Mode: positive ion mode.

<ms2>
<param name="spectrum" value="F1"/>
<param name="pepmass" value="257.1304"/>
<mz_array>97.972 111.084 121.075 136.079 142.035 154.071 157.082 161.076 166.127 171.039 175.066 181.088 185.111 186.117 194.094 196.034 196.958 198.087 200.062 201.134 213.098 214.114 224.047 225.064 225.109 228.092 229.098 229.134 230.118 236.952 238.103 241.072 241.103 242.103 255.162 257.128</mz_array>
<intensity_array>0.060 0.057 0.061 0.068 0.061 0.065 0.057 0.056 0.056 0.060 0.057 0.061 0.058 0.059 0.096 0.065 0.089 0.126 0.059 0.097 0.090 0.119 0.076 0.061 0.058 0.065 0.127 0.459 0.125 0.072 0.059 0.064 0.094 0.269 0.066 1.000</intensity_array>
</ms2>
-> Tentative composition C15H17N2O2+. This scan alone may not settle the call. RT = 181 s

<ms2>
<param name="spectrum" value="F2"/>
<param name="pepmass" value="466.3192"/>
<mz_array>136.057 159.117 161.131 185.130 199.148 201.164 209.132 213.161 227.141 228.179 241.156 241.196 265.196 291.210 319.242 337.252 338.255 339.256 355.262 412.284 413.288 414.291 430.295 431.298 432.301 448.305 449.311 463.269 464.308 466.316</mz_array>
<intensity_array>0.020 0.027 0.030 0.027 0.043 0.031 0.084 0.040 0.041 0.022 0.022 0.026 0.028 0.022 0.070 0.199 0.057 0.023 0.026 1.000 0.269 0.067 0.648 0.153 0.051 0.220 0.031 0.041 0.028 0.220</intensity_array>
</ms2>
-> Likely glycocholic acid, CC(CCC(=O)NCC(=O)O)C1CCC2C3C(O)CC4CC(O)CCC4(C)C3CC(O)C12C (C26H43NO6, [M+H]+). Likely class: Steroids and steroid derivatives. Confidence 0.79. RT = 188 s.
Structure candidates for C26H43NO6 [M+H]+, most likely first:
79% glycocholic acid, CC(CCC(=O)NCC(=O)O)C1CCC2C3C(O)CC4CC(O)CCC4(C)C3CC(O)C12C
9% CC(CCC(=O)NCC(=O)O)C1CCC2C3(O)CCC4CC(O)CCC4(C)C3CC(O)C12C
12% something else
Assigned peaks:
m/z 199.148 C15H19+
m/z 209.132 C16H17+
m/z 213.161 C16H21+
m/z 227.141 C16H19O+
m/z 319.242 C24H31+ loss of C2H13NO6
m/z 337.252 C24H33O+ loss of C2H11NO5
m/z 412.284 C26H38NO3+ loss of 3 H2O
m/z 430.295 C26H40NO4+ loss of 2 H2O
m/z 448.305 C26H42NO5+ loss of H2O
m/z 466.316 C26H44NO6+ precursor

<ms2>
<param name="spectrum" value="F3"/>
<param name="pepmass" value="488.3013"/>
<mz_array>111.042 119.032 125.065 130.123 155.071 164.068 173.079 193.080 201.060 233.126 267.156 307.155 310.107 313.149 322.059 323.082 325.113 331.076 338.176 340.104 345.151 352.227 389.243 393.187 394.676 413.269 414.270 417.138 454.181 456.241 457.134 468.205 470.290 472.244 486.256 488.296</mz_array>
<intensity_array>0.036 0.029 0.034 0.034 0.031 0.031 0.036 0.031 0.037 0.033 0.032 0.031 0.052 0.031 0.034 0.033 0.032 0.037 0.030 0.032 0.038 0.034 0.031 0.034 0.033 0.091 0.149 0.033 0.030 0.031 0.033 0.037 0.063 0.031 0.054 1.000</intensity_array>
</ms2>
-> Tentative composition C26H43NNaO6+. This scan alone may not settle the call. Confidence 0.87. RT = 188 s.
Assigned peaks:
m/z 130.123 C7H16NO+
m/z 155.071 C8H11O3+
m/z 164.068 C7H11NNaO2+
m/z 173.079 C6H14NaO4+
m/z 470.290 C26H41NNaO5+ loss of H2O
m/z 488.296 C26H43NNaO6+ precursor

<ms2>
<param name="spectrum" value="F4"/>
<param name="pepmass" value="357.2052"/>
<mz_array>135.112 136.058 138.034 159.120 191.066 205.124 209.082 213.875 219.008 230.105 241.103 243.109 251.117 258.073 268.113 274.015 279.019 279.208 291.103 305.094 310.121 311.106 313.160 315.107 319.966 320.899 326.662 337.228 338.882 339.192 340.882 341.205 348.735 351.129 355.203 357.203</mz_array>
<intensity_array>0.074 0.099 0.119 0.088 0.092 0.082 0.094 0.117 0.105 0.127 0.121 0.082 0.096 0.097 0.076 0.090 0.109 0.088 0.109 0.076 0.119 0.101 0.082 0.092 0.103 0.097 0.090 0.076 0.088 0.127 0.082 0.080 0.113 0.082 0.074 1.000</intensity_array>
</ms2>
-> Tentative composition C20H30NaO4+. Another ion of the same compound would help confirm this. Some main peaks are unassigned, so the spectrum may be mixed. RT = 253 s

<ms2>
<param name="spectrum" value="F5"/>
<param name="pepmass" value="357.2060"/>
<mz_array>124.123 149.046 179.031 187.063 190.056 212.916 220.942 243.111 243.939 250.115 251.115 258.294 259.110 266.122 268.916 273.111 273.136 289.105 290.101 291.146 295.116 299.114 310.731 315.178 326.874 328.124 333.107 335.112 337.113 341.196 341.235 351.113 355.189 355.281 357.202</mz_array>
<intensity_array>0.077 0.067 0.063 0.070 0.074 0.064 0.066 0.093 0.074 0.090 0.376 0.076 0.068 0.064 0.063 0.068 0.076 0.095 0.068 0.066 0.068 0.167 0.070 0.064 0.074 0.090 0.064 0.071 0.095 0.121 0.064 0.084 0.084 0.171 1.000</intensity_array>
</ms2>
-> Tentative composition C20H30NaO4+. Another ion of the same compound would help confirm this. RT = 260 s

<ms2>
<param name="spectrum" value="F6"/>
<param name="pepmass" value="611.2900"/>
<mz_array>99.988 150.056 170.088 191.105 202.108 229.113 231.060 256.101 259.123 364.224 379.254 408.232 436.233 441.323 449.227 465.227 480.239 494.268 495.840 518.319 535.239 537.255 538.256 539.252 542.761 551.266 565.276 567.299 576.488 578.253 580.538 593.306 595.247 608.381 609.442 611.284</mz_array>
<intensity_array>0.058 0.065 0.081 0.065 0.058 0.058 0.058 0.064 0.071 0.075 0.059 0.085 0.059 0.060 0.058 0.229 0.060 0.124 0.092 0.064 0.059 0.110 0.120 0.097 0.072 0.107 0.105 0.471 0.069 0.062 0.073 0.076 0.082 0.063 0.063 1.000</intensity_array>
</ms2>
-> Likely formula C35H38N4O6 ([M+H]+, ion C35H39N4O6+). Likely class: Tetrapyrroles and derivatives. This scan alone may not settle the call. Confidence 0.82. RT = 363 s.
Assigned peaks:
m/z 150.056 C8H8NO2+
m/z 202.108 C9H16NO4+
m/z 229.113 C5H17N4O6+
m/z 231.060 C8H11N2O6+
m/z 259.123 C18H15N2+
m/z 535.239 C32H31N4O4+ loss of C3H8O2
m/z 537.255 C32H33N4O4+ loss of C3H6O2
m/z 538.256 C34H36NO5+ loss of CH3N3O
m/z 539.252 C33H35N2O5+ loss of C2H4N2O
m/z 551.266 C33H35N4O4+ loss of C2H4O2
m/z 565.276 C34H37N4O4+ loss of CH2O2
m/z 567.299 C34H39N4O4+ loss of CO2
m/z 611.284 C35H39N4O6+ precursor

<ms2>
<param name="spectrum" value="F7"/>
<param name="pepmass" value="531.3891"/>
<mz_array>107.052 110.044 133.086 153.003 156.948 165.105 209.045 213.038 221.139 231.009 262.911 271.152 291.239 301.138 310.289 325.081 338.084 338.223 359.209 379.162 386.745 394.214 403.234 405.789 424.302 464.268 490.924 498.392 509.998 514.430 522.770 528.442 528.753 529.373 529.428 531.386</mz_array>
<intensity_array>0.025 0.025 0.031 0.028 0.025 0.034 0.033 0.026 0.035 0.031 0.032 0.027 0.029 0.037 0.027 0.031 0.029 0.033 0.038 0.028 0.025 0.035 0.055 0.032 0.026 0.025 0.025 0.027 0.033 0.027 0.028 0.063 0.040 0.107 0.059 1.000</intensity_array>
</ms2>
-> Tentative composition C27H56NaO8+. Another ion of the same compound would help confirm this. RT = 402 s

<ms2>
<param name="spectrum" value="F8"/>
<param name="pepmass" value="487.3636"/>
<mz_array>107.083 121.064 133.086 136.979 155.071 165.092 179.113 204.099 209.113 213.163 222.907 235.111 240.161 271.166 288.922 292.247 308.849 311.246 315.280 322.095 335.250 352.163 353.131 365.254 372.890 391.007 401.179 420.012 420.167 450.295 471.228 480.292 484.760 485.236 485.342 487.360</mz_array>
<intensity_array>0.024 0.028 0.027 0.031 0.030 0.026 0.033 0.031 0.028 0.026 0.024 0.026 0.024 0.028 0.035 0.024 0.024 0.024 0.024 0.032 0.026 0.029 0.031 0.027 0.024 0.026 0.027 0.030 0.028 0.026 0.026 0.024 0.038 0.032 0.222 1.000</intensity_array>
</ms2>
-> Tentative composition C25H52NaO7+. Another ion of the same compound would help confirm this. RT = 403 s

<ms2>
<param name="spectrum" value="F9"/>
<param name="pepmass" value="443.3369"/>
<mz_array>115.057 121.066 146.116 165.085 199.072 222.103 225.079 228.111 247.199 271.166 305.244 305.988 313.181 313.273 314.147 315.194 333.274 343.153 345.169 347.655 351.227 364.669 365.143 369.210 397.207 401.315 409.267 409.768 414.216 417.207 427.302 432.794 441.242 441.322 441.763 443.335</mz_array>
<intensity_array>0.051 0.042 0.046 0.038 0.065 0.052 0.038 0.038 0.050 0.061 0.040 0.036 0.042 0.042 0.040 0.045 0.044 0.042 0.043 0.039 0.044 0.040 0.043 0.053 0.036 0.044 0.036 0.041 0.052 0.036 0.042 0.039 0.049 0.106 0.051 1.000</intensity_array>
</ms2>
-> Tentative composition C23H48NaO6+. Another ion of the same compound would help confirm this. RT = 409 s

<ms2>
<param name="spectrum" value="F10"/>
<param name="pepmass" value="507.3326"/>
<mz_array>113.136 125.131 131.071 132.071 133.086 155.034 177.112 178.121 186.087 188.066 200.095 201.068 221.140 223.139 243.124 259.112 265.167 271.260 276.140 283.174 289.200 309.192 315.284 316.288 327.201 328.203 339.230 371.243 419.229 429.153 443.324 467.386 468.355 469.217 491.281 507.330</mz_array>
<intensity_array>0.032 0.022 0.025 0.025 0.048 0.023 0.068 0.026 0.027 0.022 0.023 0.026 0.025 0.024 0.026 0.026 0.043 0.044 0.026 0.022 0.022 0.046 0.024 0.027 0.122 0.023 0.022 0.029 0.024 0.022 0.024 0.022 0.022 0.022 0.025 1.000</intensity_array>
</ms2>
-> Tentative composition C27H48NaO7+. Another ion of the same compound would help confirm this. RT = 412 s

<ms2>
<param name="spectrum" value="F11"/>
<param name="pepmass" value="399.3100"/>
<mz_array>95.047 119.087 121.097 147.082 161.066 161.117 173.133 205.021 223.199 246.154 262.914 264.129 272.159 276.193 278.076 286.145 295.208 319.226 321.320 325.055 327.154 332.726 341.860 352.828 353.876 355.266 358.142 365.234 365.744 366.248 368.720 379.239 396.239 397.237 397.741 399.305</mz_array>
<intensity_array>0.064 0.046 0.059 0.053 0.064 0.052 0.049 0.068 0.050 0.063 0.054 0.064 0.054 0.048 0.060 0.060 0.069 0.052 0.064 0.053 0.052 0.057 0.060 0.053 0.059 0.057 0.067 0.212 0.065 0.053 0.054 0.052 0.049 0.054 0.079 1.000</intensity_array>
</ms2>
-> Ion formula C21H44NaO5+; adduct and structure open. Another ion of the same compound would help confirm this. RT = 412 s

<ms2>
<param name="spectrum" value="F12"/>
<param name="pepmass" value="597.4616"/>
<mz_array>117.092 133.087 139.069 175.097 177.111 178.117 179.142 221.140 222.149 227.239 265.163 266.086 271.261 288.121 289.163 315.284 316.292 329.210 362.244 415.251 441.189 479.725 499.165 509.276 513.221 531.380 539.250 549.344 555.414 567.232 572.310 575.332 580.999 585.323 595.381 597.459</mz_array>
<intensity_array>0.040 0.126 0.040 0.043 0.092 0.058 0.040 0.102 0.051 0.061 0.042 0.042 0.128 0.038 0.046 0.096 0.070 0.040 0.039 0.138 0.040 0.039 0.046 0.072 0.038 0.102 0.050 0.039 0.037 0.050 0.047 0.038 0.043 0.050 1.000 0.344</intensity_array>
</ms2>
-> Tentative composition C31H65O10+. This spectrum alone may not be enough to confirm it. RT = 413 s

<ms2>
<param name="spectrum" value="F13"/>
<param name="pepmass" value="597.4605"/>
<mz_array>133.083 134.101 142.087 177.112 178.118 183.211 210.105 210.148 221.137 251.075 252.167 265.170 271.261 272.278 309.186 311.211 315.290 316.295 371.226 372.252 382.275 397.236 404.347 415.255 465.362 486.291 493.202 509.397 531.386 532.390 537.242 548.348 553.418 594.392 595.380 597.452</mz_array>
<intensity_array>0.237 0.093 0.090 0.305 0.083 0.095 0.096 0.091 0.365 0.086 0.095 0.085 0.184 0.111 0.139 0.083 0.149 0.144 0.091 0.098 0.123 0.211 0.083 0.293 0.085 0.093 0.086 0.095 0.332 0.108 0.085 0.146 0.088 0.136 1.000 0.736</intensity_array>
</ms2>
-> Tentative composition C31H65O10+. RT = 419 s

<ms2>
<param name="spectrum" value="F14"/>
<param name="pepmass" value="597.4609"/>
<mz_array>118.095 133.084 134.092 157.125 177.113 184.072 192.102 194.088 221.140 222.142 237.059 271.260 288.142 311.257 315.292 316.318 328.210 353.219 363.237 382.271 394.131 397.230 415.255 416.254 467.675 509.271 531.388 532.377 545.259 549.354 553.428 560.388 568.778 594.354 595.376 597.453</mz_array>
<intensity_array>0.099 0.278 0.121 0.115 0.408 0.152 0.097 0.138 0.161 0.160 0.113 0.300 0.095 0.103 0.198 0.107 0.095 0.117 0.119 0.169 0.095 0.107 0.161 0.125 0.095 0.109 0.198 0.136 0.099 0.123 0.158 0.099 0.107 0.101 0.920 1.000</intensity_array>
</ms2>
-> Tentative composition C31H65O10+. Another ion of the same compound would help confirm this. RT = 420 s

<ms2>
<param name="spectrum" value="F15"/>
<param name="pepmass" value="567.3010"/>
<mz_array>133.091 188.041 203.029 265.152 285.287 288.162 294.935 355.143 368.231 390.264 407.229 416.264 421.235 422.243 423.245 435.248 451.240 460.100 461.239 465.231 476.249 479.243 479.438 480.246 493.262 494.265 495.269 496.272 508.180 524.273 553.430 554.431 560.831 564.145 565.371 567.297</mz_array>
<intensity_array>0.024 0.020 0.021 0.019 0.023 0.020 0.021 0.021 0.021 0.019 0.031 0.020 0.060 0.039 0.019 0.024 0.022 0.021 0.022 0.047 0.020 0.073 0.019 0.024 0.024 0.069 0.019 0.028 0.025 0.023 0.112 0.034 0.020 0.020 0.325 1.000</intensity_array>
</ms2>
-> Tentative composition C34H39N4O4+. This scan alone may not settle the call. RT = 427 s

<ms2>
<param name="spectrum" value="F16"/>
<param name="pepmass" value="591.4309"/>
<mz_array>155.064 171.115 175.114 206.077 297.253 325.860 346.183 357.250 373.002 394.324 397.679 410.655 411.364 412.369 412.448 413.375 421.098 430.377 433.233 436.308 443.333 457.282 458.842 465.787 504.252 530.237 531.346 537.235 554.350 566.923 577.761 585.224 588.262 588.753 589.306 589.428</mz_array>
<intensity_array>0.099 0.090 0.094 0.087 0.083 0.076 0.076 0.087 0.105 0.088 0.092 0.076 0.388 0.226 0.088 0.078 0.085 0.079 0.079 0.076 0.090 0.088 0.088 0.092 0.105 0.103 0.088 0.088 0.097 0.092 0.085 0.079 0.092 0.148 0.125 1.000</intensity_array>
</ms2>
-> Tentative composition C35H59O7+. This scan alone may not settle the call. Some main peaks are unassigned, so the spectrum may be mixed. RT = 488 s

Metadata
Organism or sample type: Cyanobacteria
Instrument: maXis
Preparation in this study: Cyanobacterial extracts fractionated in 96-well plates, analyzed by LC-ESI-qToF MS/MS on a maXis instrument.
Study design: A library of chromatographic fractions from cyanobacteria collections was profiled by LC-MS/MS for molecular networking and natural product discovery. Runs are plate-well fractions plus DMSO and solvent blanks; no treatment comparison is designed.
This injection: method: LC-ESI-qToF MS/MS, maXis
Project: Cyanobacteria
Accession: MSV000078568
